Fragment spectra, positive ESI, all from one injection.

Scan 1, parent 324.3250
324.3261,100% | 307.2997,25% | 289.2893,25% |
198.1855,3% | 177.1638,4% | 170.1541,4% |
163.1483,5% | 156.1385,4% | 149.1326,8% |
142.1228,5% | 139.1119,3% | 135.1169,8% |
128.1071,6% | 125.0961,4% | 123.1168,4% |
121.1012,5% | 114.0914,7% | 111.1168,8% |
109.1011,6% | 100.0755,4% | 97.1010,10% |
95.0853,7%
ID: C21H42NO+; most likely C21H41NO as [M+H]+. No structure assigned. It comes off at 34.5 min.
Assigned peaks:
95.0853 C7H11+
97.1010 C7H13+
100.0755 C5H10NO+
109.1011 C8H13+
111.1168 C8H15+
114.0914 C6H12NO+
121.1012 C9H13+
123.1168 C9H15+
125.0961 C8H13O+
128.1071 C7H14NO+
135.1169 C10H15+
139.1119 C9H15O+
142.1228 C8H16NO+
149.1326 C11H17+
156.1385 C9H18NO+
163.1483 C12H19+
170.1541 C10H20NO+
177.1638 C13H21+
198.1855 C12H24NO+
289.2893 C21H37+ (H2O + NH3 lost)
307.2997 C21H39O+ (NH3 lost)
324.3261 C21H42NO+ (precursor)

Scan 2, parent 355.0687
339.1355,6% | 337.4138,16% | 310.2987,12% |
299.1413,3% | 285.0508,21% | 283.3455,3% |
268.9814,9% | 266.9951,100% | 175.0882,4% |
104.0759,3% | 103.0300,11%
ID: Reads as siloxane background ion. A better scan would help confirm this. It comes off at 34.5 min.

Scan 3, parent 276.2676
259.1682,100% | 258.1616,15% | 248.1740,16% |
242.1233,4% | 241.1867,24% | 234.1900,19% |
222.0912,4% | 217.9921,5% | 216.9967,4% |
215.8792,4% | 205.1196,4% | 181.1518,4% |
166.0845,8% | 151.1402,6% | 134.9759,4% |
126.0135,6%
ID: Ion formula C19H34N+; adduct and structure open. A better scan would help confirm this. Some main peaks are unassigned, so the spectrum may be mixed. It comes off at 34.6 min.

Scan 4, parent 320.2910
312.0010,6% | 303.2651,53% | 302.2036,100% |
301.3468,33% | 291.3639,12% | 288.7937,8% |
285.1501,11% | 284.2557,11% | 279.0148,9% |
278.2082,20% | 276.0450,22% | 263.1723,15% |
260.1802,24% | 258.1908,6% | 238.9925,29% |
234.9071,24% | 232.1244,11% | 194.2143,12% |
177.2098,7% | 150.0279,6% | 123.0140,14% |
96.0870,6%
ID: Tentative composition C19H39NNaO+. This ion alone may not settle the call. Some main peaks are unassigned, so the spectrum may be mixed. It comes off at 34.7 min.

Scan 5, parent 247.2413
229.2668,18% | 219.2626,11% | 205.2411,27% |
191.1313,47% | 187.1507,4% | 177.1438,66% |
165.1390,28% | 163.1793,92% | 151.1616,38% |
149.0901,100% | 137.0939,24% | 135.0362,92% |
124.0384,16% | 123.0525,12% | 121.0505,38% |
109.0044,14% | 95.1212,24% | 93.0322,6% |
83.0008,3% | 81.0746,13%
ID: Ion formula C18H31+; adduct and structure open. A better scan would help confirm this. Some main peaks are unassigned, so the spectrum may be mixed. It comes off at 34.7 min.

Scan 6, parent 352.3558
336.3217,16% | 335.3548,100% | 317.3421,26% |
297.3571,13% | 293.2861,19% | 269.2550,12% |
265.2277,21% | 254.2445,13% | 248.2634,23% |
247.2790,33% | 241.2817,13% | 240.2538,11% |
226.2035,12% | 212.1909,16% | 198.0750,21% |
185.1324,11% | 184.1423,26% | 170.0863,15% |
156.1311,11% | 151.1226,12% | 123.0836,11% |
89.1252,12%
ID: Tentative composition C23H46NO+. It comes off at 34.9 min.

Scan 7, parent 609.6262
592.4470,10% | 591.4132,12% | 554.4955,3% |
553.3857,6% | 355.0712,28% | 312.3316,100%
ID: Reads as siloxane background ion. A better scan would help confirm this. It comes off at 34.9 min.

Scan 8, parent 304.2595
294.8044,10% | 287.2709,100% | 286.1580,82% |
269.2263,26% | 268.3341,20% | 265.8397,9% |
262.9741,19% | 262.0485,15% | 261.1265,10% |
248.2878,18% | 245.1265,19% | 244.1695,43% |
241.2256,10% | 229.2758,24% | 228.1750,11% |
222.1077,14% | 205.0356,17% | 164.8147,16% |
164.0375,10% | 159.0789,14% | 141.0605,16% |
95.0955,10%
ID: Tentative composition C18H35NNaO+. This ion alone may not settle the call. Some main peaks are unassigned, so the spectrum may be mixed. It comes off at 34.9 min.

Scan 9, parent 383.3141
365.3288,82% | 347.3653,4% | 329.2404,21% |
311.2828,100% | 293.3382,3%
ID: Ion formula C23H43O4+; adduct and structure open. A better scan would help confirm this. Some main peaks are unassigned, so the spectrum may be mixed. It comes off at 35.0 min.

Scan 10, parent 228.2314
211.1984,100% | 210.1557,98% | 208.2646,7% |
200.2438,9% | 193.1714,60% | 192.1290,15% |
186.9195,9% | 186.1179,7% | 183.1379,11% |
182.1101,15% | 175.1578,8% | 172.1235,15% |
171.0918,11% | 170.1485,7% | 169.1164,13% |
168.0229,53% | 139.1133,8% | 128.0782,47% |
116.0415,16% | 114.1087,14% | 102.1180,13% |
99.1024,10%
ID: Tentative composition C14H30NO+. Some main peaks are unassigned, so the spectrum may be mixed. It comes off at 35.1 min.

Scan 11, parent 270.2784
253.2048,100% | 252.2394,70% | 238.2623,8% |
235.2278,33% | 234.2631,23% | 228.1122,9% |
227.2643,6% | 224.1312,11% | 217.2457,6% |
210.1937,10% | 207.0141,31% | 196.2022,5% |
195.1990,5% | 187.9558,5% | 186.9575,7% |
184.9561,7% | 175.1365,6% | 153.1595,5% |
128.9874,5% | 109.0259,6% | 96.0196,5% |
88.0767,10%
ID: Tentative composition C17H36NO+. A better scan would help confirm this. Some main peaks are unassigned, so the spectrum may be mixed. It comes off at 35.1 min.

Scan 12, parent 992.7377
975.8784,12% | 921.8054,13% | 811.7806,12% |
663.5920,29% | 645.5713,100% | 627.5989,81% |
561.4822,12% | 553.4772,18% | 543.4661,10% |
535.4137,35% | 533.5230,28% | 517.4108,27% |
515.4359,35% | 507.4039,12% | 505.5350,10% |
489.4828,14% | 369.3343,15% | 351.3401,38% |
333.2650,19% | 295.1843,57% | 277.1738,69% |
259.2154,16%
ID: Tentative composition C57H102NO12+. A better scan would help confirm this. It comes off at 35.1 min.

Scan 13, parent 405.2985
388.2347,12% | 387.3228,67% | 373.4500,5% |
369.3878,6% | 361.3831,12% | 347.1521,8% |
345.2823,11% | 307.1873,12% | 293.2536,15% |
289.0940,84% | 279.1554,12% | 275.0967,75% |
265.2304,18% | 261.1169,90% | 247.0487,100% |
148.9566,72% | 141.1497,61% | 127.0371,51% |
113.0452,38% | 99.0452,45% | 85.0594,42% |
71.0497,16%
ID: Tentative composition C25H41O4+. A better scan would help confirm this. Some main peaks are unassigned, so the spectrum may be mixed. It comes off at 35.3 min.

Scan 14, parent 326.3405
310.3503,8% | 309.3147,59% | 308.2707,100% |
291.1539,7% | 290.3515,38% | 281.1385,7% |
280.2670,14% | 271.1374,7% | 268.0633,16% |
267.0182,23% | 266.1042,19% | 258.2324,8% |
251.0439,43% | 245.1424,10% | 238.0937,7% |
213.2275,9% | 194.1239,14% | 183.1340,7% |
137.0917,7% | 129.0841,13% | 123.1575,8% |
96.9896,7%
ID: Tentative composition C21H44NO+. It comes off at 35.3 min.

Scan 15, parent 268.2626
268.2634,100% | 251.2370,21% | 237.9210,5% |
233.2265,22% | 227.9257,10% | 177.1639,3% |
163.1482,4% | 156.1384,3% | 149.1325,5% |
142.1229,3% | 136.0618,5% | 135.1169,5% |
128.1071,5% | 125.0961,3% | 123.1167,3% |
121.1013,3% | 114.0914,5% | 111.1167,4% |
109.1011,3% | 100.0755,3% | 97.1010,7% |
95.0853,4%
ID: Probably FA 17:1 amide, C17H33NO, as [M+H]+. It comes off at 35.4 min.
Assigned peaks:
95.0853 C7H11+
97.1010 C7H13+
100.0755 C5H10NO+
109.1011 C8H13+
111.1167 C8H15+
114.0914 C6H12NO+
121.1013 C9H13+
123.1167 C9H15+
125.0961 C8H13O+
128.1071 C7H14NO+
135.1169 C10H15+
142.1229 C8H16NO+
156.1384 C9H18NO+
233.2265 C17H29+ (H2O + NH3 lost)
251.2370 C17H31O+ (NH3 lost)
268.2634 C17H34NO+ (precursor)

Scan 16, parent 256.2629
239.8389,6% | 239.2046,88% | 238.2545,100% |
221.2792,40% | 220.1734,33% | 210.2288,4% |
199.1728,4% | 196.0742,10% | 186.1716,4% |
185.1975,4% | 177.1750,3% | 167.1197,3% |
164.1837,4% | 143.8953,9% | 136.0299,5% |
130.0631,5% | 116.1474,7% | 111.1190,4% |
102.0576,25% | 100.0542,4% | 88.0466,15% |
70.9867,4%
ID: Tentative composition C16H34NO+. A better scan would help confirm this. Some main peaks are unassigned, so the spectrum may be mixed. It comes off at 35.5 min.

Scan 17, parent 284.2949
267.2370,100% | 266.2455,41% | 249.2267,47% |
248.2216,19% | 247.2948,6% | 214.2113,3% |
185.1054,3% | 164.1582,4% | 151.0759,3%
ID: Tentative composition C18H38NO+. A better scan would help confirm this. Some main peaks are unassigned, so the spectrum may be mixed. It comes off at 35.6 min.

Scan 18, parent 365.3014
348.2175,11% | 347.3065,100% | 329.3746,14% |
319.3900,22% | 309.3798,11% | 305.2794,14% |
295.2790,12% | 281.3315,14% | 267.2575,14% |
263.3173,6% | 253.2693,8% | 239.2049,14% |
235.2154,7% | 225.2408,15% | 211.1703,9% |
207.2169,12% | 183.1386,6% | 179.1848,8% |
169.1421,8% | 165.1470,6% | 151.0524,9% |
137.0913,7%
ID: Tentative composition C21H42NaO3+. This ion alone may not settle the call. Some main peaks are unassigned, so the spectrum may be mixed. It comes off at 35.7 min.

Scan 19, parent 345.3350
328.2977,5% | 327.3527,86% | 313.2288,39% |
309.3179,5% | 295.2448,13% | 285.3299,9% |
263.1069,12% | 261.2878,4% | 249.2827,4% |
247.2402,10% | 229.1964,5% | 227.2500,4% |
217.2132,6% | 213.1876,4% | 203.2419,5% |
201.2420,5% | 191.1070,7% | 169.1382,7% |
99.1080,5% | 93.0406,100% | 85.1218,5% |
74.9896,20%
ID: Tentative composition C21H45O3+. A better scan would help confirm this. Some main peaks are unassigned, so the spectrum may be mixed. It comes off at 35.8 min.

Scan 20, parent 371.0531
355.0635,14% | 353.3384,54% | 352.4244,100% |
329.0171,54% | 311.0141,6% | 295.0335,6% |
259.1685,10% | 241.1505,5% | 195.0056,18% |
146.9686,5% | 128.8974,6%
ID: Reads as metal adduct ion. A better scan would help confirm this. It comes off at 35.9 min.

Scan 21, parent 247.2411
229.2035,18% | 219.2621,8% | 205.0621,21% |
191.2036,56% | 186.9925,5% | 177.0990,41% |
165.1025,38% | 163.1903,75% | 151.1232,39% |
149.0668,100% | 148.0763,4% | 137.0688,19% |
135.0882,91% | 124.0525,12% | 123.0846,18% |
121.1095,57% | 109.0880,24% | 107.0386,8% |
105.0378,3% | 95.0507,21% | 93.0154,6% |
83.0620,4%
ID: Ion formula C18H31+; adduct and structure open. A better scan would help confirm this. Some main peaks are unassigned, so the spectrum may be mixed. It comes off at 35.9 min.

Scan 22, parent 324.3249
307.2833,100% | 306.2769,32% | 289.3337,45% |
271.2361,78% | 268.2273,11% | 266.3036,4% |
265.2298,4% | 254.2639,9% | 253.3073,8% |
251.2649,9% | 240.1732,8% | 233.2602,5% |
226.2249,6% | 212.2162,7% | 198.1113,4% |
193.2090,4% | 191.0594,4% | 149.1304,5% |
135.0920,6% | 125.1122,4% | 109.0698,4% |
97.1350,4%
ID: Ion formula C21H42NO+; adduct and structure open. A better scan would help confirm this. Some main peaks are unassigned, so the spectrum may be mixed. It comes off at 36.0 min.

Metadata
Sample origin: Homo sapiens
Mass spectrometer: LTQ Orbitrap Velos
Study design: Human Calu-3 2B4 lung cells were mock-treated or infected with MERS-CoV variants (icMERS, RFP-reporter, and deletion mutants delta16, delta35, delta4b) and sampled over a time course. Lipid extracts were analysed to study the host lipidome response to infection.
This injection: material: Calu-3 2B4 cells; method: lipidomics, positive mode; treatment: mock infection; time: 3 hours
Data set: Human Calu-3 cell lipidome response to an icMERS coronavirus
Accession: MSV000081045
